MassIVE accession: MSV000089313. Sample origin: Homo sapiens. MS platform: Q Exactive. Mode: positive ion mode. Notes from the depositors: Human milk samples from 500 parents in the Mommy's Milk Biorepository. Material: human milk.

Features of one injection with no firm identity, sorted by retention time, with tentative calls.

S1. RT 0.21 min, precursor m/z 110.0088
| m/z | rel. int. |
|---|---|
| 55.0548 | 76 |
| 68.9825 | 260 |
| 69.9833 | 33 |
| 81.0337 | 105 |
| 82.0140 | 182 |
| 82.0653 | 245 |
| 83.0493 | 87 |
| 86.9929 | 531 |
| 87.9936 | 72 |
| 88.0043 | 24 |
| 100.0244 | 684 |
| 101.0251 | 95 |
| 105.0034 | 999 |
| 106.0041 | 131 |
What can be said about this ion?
Reads as magnesium adduct ion (MgC3H4NO2+). (p = 0.96)

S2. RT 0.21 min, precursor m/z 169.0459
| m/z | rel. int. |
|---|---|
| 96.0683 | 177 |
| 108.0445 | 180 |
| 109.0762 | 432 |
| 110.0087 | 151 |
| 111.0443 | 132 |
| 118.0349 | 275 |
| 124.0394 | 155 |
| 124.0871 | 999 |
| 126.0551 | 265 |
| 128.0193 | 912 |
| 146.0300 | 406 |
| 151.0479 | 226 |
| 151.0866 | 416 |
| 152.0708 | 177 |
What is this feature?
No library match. No confident formula.

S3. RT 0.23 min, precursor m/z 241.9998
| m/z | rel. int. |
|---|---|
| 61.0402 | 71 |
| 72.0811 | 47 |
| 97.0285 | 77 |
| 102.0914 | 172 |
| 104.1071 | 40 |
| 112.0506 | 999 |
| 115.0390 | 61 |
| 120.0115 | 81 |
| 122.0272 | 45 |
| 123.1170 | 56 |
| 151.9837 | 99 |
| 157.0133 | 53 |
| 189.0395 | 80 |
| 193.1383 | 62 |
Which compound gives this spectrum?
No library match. No confident formula.
